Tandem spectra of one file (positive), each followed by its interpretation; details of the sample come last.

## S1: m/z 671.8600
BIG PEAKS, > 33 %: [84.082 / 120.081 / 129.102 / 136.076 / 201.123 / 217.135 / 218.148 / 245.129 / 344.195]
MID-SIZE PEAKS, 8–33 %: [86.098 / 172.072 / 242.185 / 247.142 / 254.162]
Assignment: Small ions: 84.082 C5H10N+. Retention 359 s.

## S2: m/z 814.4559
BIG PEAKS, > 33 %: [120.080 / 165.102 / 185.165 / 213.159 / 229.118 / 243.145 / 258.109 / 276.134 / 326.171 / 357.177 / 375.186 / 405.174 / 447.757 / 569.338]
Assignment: Unknown. Retention 363 s.

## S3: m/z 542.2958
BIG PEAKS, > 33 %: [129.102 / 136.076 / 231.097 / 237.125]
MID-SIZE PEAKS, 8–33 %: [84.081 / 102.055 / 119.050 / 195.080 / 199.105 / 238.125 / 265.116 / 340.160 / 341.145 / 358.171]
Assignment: Small ions: 102.055 C4H8NO2+, 84.081 C5H10N+. Retention 373 s.

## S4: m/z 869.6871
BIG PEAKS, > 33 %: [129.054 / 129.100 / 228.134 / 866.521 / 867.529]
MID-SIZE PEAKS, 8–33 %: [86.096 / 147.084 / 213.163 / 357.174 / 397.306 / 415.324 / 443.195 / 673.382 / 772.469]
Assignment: Small ions: 86.096 C5H12N+. Retention 364 s.

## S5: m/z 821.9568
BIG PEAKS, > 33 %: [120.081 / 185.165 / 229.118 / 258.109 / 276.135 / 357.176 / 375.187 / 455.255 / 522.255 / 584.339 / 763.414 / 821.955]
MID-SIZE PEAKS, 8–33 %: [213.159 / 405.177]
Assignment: No confident match or formula. Retention 367 s.

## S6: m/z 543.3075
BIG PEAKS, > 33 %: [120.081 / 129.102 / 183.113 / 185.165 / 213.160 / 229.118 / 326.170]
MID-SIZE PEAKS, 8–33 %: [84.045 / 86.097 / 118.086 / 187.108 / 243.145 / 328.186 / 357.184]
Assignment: Small ions: 118.086 C5H12NO2+, 86.097 C5H12N+, 84.045 C4H6NO+. Retention 367 s.

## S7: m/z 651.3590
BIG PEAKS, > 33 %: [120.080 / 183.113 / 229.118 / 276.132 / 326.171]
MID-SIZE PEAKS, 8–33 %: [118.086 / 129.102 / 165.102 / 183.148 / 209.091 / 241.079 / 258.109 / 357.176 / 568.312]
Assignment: Small ions: 118.086 C5H12NO2+. Retention 360 s.

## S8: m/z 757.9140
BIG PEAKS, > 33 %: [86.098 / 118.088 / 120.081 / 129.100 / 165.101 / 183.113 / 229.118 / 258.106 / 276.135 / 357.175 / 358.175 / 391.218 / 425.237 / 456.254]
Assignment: Small ions: 118.088 C5H12NO2+. Retention 362 s.

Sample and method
Organism or sample type: Solanum tuberosum
Acquired on: maXis Impact
Study design: Metabolites of potato tubers were profiled by C18 LC-MS/MS in positive mode. Six potato types with white, red or purple flesh were compared after six processing methods (raw, baked, fried, chipped, microwaved, steamed), with three replicates each.
Material: potato tuber
Method: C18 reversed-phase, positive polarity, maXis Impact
Strain: Atlantic
Treatment: Baked
Flesh color: White
Data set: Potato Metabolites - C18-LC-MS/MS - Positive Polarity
